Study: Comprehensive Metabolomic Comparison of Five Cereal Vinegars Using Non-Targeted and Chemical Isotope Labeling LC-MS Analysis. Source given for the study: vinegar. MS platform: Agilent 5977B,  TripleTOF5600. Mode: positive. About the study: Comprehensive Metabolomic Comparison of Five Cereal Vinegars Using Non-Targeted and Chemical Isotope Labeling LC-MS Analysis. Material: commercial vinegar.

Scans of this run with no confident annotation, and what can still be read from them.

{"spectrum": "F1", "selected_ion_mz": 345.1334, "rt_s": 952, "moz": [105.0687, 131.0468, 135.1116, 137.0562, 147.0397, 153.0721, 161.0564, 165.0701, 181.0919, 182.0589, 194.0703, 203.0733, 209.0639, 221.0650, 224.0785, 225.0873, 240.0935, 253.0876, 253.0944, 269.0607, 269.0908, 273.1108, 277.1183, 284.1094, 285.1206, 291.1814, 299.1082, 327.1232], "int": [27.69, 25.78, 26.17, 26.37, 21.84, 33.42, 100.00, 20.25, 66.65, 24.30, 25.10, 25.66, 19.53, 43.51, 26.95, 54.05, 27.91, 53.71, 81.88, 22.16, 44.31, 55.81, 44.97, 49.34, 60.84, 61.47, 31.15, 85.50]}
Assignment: Mass differences fit H2O to 327.1232, C6H12O6 to 165.0701.

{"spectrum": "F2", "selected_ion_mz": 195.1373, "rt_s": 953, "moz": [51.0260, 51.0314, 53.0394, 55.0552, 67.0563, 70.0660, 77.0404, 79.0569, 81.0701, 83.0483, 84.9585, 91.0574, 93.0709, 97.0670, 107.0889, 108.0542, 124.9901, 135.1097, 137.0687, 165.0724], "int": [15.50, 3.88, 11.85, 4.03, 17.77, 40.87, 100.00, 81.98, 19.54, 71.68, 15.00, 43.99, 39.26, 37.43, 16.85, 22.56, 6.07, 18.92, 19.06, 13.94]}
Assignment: By mass alone: 93.0709 C7H9+, 81.0701 C6H9+, 53.0394 C4H5+.

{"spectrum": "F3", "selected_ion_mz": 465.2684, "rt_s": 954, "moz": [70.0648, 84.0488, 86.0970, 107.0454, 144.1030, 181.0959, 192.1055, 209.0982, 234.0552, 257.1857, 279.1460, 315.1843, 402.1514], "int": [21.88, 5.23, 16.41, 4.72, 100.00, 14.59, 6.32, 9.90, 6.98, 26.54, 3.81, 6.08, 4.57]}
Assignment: By mass alone: 144.1030 C7H14NO2+, 86.0970 C5H12N+, 70.0648 C4H8N+. Possible markers: 86.0970 (leucine or isoleucine immonium), 70.0648 (proline immonium).

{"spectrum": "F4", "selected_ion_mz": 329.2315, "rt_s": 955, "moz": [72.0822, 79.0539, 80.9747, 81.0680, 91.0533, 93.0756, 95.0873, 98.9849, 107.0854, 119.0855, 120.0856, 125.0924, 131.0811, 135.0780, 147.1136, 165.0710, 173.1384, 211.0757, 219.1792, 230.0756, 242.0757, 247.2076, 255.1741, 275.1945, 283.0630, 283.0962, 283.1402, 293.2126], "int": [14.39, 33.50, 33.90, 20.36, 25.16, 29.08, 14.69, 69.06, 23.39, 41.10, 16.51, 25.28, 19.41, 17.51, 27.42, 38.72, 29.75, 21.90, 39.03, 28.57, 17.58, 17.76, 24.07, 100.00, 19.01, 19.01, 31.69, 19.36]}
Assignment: Mass differences fit 2 H2O to 293.2126. By mass alone: 119.0855 C9H11+, 107.0854 C8H11+, 79.0539 C6H7+.

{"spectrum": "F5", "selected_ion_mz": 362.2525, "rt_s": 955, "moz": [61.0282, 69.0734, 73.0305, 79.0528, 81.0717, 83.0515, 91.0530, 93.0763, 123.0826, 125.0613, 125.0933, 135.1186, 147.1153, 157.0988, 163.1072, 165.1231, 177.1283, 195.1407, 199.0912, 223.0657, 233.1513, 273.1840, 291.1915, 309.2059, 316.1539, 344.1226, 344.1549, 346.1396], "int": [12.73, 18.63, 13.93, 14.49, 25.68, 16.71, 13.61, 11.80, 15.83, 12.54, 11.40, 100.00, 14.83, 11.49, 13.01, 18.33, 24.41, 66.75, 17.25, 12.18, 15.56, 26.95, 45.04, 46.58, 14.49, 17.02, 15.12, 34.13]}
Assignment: Tentative composition C18H36NO6+. Much of the strong signal is not assigned to this ion.

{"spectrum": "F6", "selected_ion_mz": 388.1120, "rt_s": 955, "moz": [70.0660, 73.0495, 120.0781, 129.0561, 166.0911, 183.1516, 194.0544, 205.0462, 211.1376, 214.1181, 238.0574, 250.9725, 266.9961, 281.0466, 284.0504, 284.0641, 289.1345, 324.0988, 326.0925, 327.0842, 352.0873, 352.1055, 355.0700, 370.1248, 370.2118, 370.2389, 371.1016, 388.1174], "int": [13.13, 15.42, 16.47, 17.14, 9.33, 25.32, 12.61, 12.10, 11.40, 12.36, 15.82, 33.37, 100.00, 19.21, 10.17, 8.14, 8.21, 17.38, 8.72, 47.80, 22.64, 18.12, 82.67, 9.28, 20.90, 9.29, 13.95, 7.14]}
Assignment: Mass differences fit CH2O2 + H2O to 324.0988. By mass alone: 70.0660 C4H8N+.

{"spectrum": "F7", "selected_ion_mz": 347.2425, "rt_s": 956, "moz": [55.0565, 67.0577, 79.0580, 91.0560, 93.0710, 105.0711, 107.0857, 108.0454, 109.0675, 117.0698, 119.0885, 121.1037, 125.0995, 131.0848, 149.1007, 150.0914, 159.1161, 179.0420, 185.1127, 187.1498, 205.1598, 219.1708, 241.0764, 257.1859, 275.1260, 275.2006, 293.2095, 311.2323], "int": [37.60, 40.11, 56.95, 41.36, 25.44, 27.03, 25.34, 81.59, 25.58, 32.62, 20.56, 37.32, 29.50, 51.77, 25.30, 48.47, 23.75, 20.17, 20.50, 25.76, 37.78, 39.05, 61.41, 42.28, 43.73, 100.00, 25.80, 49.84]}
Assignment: Ion C18H35O6+, likely [M+H]+ of C18H34O6; structure open. Much of the strong signal is not assigned to this ion.

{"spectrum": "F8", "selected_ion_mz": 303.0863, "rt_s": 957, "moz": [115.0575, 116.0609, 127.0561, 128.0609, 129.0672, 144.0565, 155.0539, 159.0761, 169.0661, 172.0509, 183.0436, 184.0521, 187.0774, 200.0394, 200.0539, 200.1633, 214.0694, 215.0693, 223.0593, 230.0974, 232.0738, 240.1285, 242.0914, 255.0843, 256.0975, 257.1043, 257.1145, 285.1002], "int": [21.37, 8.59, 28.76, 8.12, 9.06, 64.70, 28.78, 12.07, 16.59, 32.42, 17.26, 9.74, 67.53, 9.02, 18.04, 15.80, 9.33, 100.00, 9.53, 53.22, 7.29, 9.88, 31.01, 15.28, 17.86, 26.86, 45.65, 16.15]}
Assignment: Ion C16H15O6+, likely [M+H]+ of C16H14O6; structure open.

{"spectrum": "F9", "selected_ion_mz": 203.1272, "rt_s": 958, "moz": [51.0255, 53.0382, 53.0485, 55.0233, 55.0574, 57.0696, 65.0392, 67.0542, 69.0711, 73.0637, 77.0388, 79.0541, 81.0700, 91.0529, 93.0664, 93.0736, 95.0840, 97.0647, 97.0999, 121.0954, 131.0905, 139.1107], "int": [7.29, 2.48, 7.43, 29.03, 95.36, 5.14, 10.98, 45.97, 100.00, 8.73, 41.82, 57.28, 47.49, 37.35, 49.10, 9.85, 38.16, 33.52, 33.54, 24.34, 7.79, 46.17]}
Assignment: Tentative composition C10H19O4+. The call may need more than this one scan.

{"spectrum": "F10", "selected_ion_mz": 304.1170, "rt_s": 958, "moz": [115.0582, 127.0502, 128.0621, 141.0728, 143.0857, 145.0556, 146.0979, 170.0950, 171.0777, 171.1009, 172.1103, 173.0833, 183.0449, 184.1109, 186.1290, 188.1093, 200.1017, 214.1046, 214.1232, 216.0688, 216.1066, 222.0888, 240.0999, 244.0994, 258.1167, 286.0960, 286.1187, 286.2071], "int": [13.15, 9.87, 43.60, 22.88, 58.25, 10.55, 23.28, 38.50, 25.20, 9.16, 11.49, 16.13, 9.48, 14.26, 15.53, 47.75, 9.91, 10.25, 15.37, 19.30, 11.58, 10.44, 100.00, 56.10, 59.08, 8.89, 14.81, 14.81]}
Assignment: Ion C16H18NO5+, likely [M+H]+ of C16H17NO5; structure open.

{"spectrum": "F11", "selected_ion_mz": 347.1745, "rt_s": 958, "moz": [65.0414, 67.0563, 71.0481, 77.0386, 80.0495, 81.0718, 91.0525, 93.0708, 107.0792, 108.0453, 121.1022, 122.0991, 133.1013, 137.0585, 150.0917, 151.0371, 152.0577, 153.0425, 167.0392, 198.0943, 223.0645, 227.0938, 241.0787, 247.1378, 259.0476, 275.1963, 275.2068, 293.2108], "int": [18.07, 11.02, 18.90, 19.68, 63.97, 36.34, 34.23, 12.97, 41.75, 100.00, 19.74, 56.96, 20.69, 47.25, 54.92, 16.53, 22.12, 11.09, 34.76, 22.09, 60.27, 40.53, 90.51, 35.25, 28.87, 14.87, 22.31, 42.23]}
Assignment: By mass alone: 133.1013 C10H13+, 121.1022 C9H13+, 108.0453 C6H6NO+, 93.0708 C7H9+, 80.0495 C5H6N+, 77.0386 C6H5+.

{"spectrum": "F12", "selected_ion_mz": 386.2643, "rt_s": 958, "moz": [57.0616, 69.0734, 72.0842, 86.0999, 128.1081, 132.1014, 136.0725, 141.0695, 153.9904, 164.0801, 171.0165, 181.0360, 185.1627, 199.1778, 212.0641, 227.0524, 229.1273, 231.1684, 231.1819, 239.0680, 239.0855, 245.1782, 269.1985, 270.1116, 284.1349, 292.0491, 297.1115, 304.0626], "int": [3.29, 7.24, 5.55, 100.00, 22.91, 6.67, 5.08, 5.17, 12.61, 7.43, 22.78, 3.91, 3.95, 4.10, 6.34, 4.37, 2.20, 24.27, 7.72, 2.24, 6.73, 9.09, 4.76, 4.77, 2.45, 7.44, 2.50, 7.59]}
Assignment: Tentative composition C19H36N3O5+.

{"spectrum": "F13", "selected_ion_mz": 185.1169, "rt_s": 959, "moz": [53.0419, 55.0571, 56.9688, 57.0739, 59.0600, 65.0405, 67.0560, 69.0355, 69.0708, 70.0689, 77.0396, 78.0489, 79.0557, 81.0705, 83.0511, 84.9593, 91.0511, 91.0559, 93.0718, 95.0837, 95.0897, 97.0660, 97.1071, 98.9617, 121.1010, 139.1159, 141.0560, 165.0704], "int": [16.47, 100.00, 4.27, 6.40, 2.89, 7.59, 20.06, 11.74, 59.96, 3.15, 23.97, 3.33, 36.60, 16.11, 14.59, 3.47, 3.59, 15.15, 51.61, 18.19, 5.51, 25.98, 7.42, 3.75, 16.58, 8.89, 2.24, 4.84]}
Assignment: Tentative composition C10H17O3+. The call may need more than this one scan. Much of the strong signal is not assigned to this ion.

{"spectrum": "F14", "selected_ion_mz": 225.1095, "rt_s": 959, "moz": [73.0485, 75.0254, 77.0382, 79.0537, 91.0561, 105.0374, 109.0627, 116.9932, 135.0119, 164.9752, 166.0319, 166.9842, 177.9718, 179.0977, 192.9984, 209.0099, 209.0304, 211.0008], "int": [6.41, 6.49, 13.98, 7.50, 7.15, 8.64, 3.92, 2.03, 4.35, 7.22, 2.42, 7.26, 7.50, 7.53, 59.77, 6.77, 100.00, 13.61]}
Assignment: No annotation.

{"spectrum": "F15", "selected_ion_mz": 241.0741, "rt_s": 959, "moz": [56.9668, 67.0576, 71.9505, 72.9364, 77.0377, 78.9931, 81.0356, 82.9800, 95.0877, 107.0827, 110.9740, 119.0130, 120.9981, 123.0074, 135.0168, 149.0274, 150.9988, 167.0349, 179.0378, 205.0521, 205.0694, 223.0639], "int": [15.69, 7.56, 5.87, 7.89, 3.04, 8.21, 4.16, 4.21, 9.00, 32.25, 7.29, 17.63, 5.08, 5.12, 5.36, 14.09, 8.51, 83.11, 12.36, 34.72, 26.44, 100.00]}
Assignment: Reads as siloxane background ion.

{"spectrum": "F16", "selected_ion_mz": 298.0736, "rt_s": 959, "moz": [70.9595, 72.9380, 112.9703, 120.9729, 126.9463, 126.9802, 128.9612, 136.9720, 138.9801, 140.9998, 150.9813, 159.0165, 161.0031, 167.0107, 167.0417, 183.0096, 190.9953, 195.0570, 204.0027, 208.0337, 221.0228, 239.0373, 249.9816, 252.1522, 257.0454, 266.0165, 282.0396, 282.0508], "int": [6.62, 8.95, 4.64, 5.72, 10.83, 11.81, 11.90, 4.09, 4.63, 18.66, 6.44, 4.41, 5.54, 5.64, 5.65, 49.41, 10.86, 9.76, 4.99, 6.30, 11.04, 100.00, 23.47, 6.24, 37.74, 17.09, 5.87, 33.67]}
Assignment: Reads as iron adduct ion (FeC12H20NO4+).

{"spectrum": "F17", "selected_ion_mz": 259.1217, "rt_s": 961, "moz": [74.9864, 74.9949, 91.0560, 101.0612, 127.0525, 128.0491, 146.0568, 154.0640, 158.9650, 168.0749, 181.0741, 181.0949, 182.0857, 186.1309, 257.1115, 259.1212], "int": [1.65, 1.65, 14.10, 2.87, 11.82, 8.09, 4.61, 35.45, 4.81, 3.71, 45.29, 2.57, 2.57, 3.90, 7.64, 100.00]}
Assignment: Mass differences fit C6H6 to 181.0741. By mass alone: 128.0491 C9H6N+.

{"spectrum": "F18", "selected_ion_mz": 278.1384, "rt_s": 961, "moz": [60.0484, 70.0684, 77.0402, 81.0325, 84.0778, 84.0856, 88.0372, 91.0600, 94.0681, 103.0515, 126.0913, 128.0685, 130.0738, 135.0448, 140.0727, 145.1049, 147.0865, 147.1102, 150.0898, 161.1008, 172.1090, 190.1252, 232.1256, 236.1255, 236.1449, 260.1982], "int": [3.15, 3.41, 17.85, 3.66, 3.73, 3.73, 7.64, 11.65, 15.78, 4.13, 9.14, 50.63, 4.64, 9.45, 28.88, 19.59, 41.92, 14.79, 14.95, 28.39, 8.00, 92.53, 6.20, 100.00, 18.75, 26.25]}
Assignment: Tentative composition C15H20NO4+. Much of the strong signal is not assigned to this ion.

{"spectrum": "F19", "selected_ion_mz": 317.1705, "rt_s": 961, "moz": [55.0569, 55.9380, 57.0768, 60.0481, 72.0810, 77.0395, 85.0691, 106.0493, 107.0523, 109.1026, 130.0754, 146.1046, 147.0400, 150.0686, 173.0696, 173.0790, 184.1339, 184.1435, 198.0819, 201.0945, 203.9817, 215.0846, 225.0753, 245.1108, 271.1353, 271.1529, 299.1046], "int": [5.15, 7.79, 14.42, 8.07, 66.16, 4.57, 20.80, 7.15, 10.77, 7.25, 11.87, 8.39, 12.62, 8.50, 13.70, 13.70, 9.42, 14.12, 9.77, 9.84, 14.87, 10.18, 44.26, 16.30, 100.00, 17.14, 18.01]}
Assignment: By mass alone: 106.0493 C3H8NO3+, 72.0810 C4H10N+.
